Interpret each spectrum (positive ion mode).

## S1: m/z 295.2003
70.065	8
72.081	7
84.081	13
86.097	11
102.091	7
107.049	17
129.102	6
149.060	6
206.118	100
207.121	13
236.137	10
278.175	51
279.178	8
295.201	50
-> Tentative composition C16H27N2O3+. Observed at 1.5 min.
Peak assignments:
  m/z 295.201 precursor
  m/z 278.175 C16H24NO3+ loss of NH3
  m/z 206.118 C12H16NO2+ loss of C4H11NO
  m/z 149.060 C9H9O2+ loss of C7H18N2O
  m/z 129.102 C6H13N2O+ loss of C10H14O2
  m/z 107.049 C7H7O+ loss of C9H20N2O2
  m/z 102.091 C5H12NO+ loss of C11H15NO2
  m/z 86.097 C5H12N+
  m/z 84.081 C5H10N+
  m/z 72.081 C4H10N+
  m/z 70.065 C4H8N+

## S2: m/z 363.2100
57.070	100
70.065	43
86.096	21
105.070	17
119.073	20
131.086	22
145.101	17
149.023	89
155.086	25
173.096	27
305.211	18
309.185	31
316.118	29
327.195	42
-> Fragments with one fitting formula: 155.086 C12H11+, 145.101 C11H13+, 131.086 C10H11+, 105.070 C8H9+, 86.096 C5H12N+, 70.065 C4H8N+, 57.070 C4H9+. Often a marker: 86.096 (leucine or isoleucine immonium), 70.065 (proline immonium); isomers are possible. Observed at 1.6 min.

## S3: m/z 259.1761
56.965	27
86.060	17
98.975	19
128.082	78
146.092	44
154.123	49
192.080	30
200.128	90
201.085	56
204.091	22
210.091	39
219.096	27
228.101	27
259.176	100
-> Ion formula C11H23N4O3+; adduct and structure open. A better scan would help confirm this. Observed at 1.6 min.

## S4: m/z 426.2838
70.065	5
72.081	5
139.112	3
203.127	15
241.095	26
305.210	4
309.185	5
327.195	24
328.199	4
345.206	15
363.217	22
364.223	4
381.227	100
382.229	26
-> Ranked ion formulas (unconfirmed): C23H40NO6+ (score 0.51, explains 80%). Assuming C23H40NO6+: main product ions: 381.227 C21H33O6+, 363.217 C21H31O5+, 345.206 C21H29O4+, 327.195 C21H27O3+, 309.185 C21H25O2+, 203.127 C10H19O4+, 72.081 C4H10N+, 70.065 C4H8N+. Neutral losses: C2H7N to 381.227. Observed at 1.6 min.

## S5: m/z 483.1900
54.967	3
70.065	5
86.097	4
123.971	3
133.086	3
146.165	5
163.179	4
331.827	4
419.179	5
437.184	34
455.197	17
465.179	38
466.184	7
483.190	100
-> Neutral losses: H2O to 465.179, CO to 455.197, CH2O2 to 437.184. Fragments with one fitting formula: 146.165 C7H20N3+, 133.086 C6H13O3+, 86.097 C5H12N+, 70.065 C4H8N+. Observed at 1.6 min.

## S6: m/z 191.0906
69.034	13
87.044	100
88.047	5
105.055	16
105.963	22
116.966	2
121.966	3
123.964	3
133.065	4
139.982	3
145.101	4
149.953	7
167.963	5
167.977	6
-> Tentative composition C8H15O5+. A better scan would help confirm this. Observed at 1.7 min.
Peak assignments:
  m/z 105.055 C4H9O3+ loss of C4H6O2
  m/z 87.044 C4H7O2+ loss of C4H8O3
  m/z 69.034 C4H5O+ loss of C4H10O4

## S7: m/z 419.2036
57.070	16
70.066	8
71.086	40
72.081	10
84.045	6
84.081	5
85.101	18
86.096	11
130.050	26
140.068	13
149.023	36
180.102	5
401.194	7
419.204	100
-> Neutral losses: H2O to 401.194. Fragments with one fitting formula: 130.050 C5H8NO3+, 86.096 C5H12N+, 85.101 C6H13+, 84.081 C5H10N+, 84.045 C4H6NO+, 72.081 C4H10N+, 71.086 C5H11+, 70.066 C4H8N+, 57.070 C4H9+. Often a marker: 86.096 (leucine or isoleucine immonium), 84.045 (glutamate or glutamine fragment), 70.066 (proline immonium); isomers are possible. Observed at 1.9 min.

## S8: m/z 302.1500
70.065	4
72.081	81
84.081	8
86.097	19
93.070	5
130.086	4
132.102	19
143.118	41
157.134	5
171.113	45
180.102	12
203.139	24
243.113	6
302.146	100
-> Ranked ion formulas (unconfirmed): C16H20N3O3+ (score 0.90, explains 86%). The first would be C16H19N3O3 as [M+H]+. Assuming C16H20N3O3+: fragment formulas: 243.113 C14H15N2O2+, 180.102 C10H14NO2+, 171.113 C8H15N2O2+, 143.118 C7H15N2O+, 132.102 C6H14NO2+, 130.086 C6H12NO2+, 93.070 C7H9+, 86.097 C5H12N+, 84.081 C5H10N+, 72.081 C4H10N+, 70.065 C4H8N+. Observed at 1.9 min.

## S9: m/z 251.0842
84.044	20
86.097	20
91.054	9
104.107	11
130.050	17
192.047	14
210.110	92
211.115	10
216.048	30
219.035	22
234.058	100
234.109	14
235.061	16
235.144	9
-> Tentative composition C12H15N2O2S+. A better scan would help confirm this. Observed at 1.9 min.
Peak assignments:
  m/z 234.058 C12H12NO2S+ loss of NH3
  m/z 219.035 C11H9NO2S+•
  m/z 216.048 C12H10NOS+ loss of H2O + NH3
  m/z 192.047 C10H10NOS+ loss of C2H5NO
  m/z 91.054 C7H7+ loss of C5H8N2O2S
  m/z 84.044 C4H6NO+ loss of C8H9NOS

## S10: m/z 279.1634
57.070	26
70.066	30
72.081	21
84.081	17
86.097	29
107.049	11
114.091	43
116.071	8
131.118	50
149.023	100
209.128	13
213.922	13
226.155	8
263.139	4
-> Fragments with one fitting formula: 86.097 C5H12N+, 84.081 C5H10N+, 72.081 C4H10N+, 70.066 C4H8N+, 57.070 C4H9+. Often a marker: 86.097 (leucine or isoleucine immonium), 84.081 (lysine or pipecolate immonium), 70.066 (proline immonium); isomers are possible. Observed at 1.9 min.

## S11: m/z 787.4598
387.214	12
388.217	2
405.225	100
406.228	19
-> Tentative composition C42H68NaO12+. Observed at 1.9 min.

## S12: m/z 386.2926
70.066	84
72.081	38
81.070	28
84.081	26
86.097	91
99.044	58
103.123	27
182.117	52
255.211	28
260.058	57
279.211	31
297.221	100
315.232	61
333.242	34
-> Fragments with one fitting formula: 103.123 C5H15N2+, 86.097 C5H12N+, 84.081 C5H10N+, 81.070 C6H9+, 72.081 C4H10N+, 70.066 C4H8N+. Often a marker: 86.097 (leucine or isoleucine immonium), 84.081 (lysine or pipecolate immonium), 70.066 (proline immonium); isomers are possible. Observed at 2.1 min.

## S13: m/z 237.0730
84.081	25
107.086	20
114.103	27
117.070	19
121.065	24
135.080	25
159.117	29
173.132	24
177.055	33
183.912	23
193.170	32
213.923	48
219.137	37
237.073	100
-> Fragments with one fitting formula: 107.086 C8H11+, 84.081 C5H10N+. Often a marker: 84.081 (lysine or pipecolate immonium); isomers are possible. Observed at 2.2 min.

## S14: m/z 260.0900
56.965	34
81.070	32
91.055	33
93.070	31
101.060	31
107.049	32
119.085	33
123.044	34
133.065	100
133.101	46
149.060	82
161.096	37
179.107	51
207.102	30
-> Fragments with one fitting formula: 133.101 C10H13+, 119.085 C9H11+, 93.070 C7H9+, 91.055 C7H7+, 81.070 C6H9+. Often a marker: 91.055 (benzyl or tropylium); isomers are possible. Observed at 2.2 min.

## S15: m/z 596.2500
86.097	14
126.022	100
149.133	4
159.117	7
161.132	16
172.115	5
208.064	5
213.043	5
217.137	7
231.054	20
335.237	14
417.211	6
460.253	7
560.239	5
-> Fragments with one fitting formula: 161.132 C12H17+, 159.117 C12H15+, 86.097 C5H12N+. Observed at 2.2 min.

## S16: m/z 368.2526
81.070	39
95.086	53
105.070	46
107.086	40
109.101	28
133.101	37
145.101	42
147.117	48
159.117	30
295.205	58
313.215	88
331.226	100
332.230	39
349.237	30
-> Fragments with one fitting formula: 159.117 C12H15+, 147.117 C11H15+, 145.101 C11H13+, 133.101 C10H13+, 109.101 C8H13+, 107.086 C8H11+, 105.070 C8H9+, 95.086 C7H11+, 81.070 C6H9+. Observed at 2.3 min.

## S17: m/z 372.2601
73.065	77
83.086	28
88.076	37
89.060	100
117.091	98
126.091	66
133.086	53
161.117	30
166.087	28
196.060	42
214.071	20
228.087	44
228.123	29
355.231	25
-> Tentative composition C16H38NO8+. This spectrum alone may not be enough to confirm it. Observed at 2.5 min.
Peak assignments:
  m/z 355.231 C16H35O8+ loss of NH3
  m/z 166.087 C9H12NO2+
  m/z 161.117 C8H17O3+
  m/z 133.086 C6H13O3+
  m/z 117.091 C6H13O2+
  m/z 89.060 C4H9O2+
  m/z 83.086 C6H11+
  m/z 73.065 C4H9O+

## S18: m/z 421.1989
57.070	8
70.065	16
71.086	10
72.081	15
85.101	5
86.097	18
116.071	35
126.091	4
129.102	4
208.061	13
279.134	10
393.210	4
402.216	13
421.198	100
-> Fragments with one fitting formula: 116.071 C5H10NO2+, 86.097 C5H12N+, 85.101 C6H13+, 72.081 C4H10N+, 71.086 C5H11+, 70.065 C4H8N+, 57.070 C4H9+. Often a marker: 86.097 (leucine or isoleucine immonium), 70.065 (proline immonium); isomers are possible. Observed at 2.5 min.

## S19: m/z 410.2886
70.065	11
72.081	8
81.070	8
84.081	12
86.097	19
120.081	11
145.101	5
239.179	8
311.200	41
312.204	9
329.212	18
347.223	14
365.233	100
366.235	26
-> Tentative composition C23H40NO5+. Observed at 2.5 min.
Peak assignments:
  m/z 365.233 C21H33O5+ loss of C2H7N
  m/z 347.223 C21H31O4+ loss of C2H9NO
  m/z 329.212 C21H29O3+ loss of C2H11NO2
  m/z 311.200 C21H27O2+ loss of C2H13NO3
  m/z 145.101 C11H13+
  m/z 120.081 C8H10N+
  m/z 86.097 C5H12N+
  m/z 84.081 C5H10N+
  m/z 81.070 C6H9+
  m/z 72.081 C4H10N+
  m/z 70.065 C4H8N+

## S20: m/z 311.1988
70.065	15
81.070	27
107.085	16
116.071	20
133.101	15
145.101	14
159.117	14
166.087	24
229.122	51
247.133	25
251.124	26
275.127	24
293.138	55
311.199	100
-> Fragments with one fitting formula: 159.117 C12H15+, 145.101 C11H13+, 133.101 C10H13+, 107.085 C8H11+, 81.070 C6H9+, 70.065 C4H8N+. Often a marker: 70.065 (proline immonium); isomers are possible. Observed at 2.5 min.

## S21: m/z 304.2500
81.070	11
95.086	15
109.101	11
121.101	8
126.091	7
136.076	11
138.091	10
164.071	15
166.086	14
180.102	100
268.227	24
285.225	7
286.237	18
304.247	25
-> Tentative composition C16H34NO4+. Observed at 2.6 min.

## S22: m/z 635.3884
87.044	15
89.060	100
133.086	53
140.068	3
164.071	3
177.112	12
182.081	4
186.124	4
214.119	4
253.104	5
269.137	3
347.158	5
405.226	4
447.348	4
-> [M+H]+ of C28H58O15, probably HO-PEG14-OH, OCCOCCOCCOCCOCCOCCOCCOCCOCCOCCOCCOCCOCCOCCO. Likely class: Organooxygen compounds. Observed at 2.6 min.
Peak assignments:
  m/z 177.112 C8H17O4+
  m/z 133.086 C6H13O3+
  m/z 89.060 C4H9O2+
  m/z 87.044 C4H7O2+
Ranked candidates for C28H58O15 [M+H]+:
  0.81 HO-PEG14-OH, OCCOCCOCCOCCOCCOCCOCCOCCOCCOCCOCCOCCOCCOCCO
  0.19 other

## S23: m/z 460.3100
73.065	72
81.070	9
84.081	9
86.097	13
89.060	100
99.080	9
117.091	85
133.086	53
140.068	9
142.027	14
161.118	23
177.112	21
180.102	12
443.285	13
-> [M+NH4]+ of C20H42O10, probably PEG-10EO, CCOCCOCCOCCOCCOCCOCCOCCOCCOCCO. Likely class: Organooxygen compounds. Observed at 2.7 min.
Peak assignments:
  m/z 443.285 C20H43O10+ loss of NH3
  m/z 180.102 C10H14NO2+
  m/z 177.112 C8H17O4+
  m/z 161.118 C8H17O3+
  m/z 142.027 C6H6O4+•
  m/z 133.086 C6H13O3+
  m/z 117.091 C6H13O2+
  m/z 99.080 C6H11O+
  m/z 89.060 C4H9O2+
  m/z 81.070 C6H9+
  m/z 73.065 C4H9O+
Ranked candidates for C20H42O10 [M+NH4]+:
  0.72 PEG-10EO, CCOCCOCCOCCOCCOCCOCCOCCOCCOCCO
  0.28 other

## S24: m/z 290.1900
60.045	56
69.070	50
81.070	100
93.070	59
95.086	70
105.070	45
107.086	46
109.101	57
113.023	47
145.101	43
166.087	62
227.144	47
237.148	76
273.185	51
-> Fragments with one fitting formula: 145.101 C11H13+, 109.101 C8H13+, 107.086 C8H11+, 105.070 C8H9+, 95.086 C7H11+, 93.070 C7H9+, 81.070 C6H9+, 69.070 C5H9+, 60.045 C2H6NO+. Observed at 3.0 min.

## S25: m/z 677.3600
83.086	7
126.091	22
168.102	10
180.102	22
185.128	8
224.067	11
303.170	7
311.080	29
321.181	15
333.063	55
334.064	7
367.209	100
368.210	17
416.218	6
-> Fragments with one fitting formula: 83.086 C6H11+. Observed at 3.1 min.

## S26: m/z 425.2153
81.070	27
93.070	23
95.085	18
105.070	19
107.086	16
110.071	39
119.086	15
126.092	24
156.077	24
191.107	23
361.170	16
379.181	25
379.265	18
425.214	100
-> Fragments with one fitting formula: 126.092 C7H12NO+, 119.086 C9H11+, 107.086 C8H11+, 105.070 C8H9+, 95.085 C7H11+, 93.070 C7H9+, 81.070 C6H9+. Observed at 3.2 min.

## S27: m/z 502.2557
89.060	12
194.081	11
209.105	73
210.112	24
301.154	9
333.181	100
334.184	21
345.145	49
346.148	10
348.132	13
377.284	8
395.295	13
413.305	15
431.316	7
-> Fragments with one fitting formula: 89.060 C4H9O2+. Observed at 3.2 min.

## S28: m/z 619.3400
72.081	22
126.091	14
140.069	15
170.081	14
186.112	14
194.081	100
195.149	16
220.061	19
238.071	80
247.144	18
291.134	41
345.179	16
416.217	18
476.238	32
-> Fragments with one fitting formula: 72.081 C4H10N+. Observed at 3.2 min.

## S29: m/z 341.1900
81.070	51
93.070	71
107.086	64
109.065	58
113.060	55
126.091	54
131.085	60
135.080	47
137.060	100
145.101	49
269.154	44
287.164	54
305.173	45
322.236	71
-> Fragments with one fitting formula: 145.101 C11H13+, 131.085 C10H11+, 107.086 C8H11+, 93.070 C7H9+, 81.070 C6H9+. Observed at 3.4 min.

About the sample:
Sample origin: Rattus norvegicus
Acquired on: Q Exactive
Material: feces
Title: ONR RatStudy
